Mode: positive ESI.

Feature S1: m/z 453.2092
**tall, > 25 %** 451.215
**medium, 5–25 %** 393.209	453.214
Best ion formula, uncertain: C18H38KO10+. This ion alone may not settle the call. Much of the strong signal is not assigned to this ion. Retention time: 2.7 min.

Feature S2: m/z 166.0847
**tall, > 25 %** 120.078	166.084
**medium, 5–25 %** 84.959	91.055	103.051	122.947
Losses from the precursor: CH2O2 to 120.078. Best ion formula, uncertain: C7H13NNaO2+. A better scan would help confirm this. Confidence 0.69. Retention time: 0.7 min.

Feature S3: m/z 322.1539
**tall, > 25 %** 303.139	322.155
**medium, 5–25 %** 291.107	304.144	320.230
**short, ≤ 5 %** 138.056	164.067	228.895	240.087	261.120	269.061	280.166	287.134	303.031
Best ion formula, uncertain: C19H20N3O2+. A better scan would help confirm this. Retention time: 2.1 min.

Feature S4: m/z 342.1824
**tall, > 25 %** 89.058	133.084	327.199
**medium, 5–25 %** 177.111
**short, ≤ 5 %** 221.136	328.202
Likely magnesium adduct ion: MgC18H28N3S+. Confidence 0.64. Retention time: 2.4 min.

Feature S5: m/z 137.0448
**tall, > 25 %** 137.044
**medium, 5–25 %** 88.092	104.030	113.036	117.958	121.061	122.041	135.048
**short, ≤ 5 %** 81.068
Best ion formula, uncertain: C4H9O5+. A better scan would help confirm this. Retention time: 0.6 min.

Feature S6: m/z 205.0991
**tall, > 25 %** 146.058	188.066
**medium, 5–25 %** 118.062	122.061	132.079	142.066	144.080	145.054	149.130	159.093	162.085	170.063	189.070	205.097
Losses from the precursor: H2O + NH3 to 170.063. Fragments with one fitting formula: 142.066 C10H8N+. Retention time: 1.8 min.

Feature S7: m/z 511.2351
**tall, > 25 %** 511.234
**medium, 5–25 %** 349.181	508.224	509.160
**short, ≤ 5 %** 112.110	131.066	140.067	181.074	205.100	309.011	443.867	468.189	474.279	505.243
Losses from the precursor: C6H10O5 to 349.181. Best ion formula, uncertain: C20H40NaO13+. This ion alone may not settle the call. Retention time: 2.4 min.

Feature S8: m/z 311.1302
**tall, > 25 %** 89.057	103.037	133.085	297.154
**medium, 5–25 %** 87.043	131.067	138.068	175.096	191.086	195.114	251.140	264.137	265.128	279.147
Losses from the precursor: C6H12O6 to 131.067. Fragments with one fitting formula: 87.043 C4H7O2+. Retention time: 2.3 min.

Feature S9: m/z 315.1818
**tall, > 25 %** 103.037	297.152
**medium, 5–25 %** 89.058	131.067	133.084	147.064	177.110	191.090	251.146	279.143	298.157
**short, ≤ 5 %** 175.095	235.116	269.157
Likely magnesium adduct ion: MgC15H31O3S+. Confidence 0.50. Retention time: 2.3 min.

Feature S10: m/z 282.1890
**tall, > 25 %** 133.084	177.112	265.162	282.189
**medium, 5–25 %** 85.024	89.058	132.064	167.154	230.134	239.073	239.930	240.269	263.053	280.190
Losses from the precursor: NH3 to 265.162. Best ion formula, uncertain: C12H28NO6+. A better scan would help confirm this. Retention time: 2.5 min.

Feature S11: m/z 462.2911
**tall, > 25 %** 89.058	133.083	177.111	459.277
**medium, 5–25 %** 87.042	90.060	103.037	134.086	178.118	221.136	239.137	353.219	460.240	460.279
Composition C19H44NO11+; not identified further. A better scan would help confirm this. Much of the strong signal is not assigned to this ion. Retention time: 2.8 min.

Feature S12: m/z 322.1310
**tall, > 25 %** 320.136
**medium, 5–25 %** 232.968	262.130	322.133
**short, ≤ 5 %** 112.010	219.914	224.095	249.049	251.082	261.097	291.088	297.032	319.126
Composition C17H16N5O2+; not identified further. A better scan would help confirm this. Retention time: 2.3 min.

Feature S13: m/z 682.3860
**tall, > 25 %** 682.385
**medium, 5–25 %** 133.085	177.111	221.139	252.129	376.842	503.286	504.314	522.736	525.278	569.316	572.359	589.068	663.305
Best ion formula, uncertain: C28H60NO17+. A better scan would help confirm this. Retention time: 2.7 min.

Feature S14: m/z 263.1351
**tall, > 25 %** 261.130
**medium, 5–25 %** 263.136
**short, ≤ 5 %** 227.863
Best ion formula, uncertain: C12H20N2NaO3+. This ion alone may not settle the call. Retention time: 2.1 min.

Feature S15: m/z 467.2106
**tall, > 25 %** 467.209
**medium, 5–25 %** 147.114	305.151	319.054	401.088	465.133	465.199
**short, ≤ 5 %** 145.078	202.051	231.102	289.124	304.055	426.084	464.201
Best ion formula, uncertain: C18H36NaO12+. A better scan would help confirm this. Retention time: 2.2 min.

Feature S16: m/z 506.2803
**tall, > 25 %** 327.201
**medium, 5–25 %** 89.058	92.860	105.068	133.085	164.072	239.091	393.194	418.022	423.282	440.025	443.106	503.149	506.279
C20H44NO13+; most likely C20H40O13 as [M+NH4]+. No structure assigned. A better scan would help confirm this. Confidence 0.82. Retention time: 2.4 min.
Ranked candidates for C20H40O13 [M+NH4]+: OCCOCCOCCOCCOCCOCCOCCOC1OC(CO)C(O)C(O)C1O (in silico): 0.16; something else: 0.84

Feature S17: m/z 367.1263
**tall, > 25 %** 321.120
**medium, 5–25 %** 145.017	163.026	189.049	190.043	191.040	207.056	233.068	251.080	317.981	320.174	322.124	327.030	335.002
Losses from the precursor: CH2O2 to 321.120. Best ion formula, uncertain: C20H19N2O5+. A better scan would help confirm this. Retention time: 2.3 min.

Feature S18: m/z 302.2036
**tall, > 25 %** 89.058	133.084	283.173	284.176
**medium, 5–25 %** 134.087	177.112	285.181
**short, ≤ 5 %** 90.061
Likely magnesium adduct ion: MgC16H31O2Na+. Confidence 0.53. Retention time: 2.3 min.

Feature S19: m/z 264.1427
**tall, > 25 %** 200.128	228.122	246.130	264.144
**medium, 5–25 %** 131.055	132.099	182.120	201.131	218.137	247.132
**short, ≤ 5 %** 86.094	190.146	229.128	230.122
Losses from the precursor: 2 H2O to 228.122, CH2O2 to 218.137. Composition C11H22NO6+; not identified further. A better scan would help confirm this. Retention time: 0.5 min.

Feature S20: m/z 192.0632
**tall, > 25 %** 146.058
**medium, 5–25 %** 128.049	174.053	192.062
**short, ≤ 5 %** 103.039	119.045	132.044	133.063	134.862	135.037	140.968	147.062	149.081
Losses from the precursor: H2O to 174.053, CH2O2 to 146.058. Ranked ion formulas (unconfirmed): C8H11NNaO3+ (54% of fragment height). Retention time: 2.5 min.

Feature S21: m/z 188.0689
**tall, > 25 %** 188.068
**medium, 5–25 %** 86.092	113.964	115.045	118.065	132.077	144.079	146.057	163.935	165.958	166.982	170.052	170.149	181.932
Losses from the precursor: CO2 to 144.079. Fragments with one fitting formula: 118.065 C8H8N+. Retention time: 1.8 min.

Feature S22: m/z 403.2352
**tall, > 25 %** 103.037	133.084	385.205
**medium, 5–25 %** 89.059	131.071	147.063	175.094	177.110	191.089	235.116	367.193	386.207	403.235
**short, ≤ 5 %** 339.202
Likely magnesium adduct ion: MgC14H36N4O6Na+. Confidence 0.73. Retention time: 2.6 min.

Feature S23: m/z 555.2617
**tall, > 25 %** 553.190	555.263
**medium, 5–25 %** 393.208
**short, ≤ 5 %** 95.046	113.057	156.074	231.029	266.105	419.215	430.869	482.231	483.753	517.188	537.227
Losses from the precursor: C6H10O5 to 393.208. Best ion formula, uncertain: C22H44NaO14+. This ion alone may not settle the call. Retention time: 2.5 min.

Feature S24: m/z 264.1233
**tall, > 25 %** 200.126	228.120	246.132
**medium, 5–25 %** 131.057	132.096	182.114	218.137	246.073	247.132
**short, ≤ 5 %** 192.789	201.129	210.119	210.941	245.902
Best ion formula, uncertain: C14H18NO4+. This spectrum alone may not be enough to confirm it. Much of the strong signal is not assigned to this ion. Retention time: 0.6 min.

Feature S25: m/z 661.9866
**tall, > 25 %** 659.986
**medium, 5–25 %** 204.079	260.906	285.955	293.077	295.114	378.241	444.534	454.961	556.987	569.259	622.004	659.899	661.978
Likely inorganic or metal-containing ion. Confidence 0.65. Retention time: 1.6 min.

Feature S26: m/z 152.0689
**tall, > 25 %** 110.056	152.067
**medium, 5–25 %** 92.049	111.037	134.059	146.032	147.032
Losses from the precursor: H2O to 134.059, C2H4O2 to 92.049. Fragments with one fitting formula: 92.049 C6H6N+. Retention time: 1.2 min.

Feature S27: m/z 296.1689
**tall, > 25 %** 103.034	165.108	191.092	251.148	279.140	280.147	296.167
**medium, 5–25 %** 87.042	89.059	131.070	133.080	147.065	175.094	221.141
Losses from the precursor: CH3NO to 251.148. Fragments with one fitting formula: 131.070 C6H11O3+, 89.059 C4H9O2+. Retention time: 2.5 min.

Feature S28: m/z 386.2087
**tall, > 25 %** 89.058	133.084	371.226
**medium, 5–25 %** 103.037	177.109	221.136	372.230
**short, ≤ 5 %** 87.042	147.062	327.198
Likely magnesium adduct ion: MgC13H34N2O9+. A better scan would help confirm this. Confidence 0.69. Retention time: 2.6 min.

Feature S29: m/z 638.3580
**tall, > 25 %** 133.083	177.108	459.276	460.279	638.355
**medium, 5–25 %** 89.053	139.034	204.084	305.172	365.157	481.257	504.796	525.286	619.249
Composition C26H56NO16+; not identified further. A better scan would help confirm this. Retention time: 2.6 min.

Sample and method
Source: Homo sapiens
Mass spectrometer: maXis impact HD
Extract: 90% ethanol-water
Method: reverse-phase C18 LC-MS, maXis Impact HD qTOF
Material: stool (fecal swab)
Data set: American Gut Phase 1 - Metabolomics
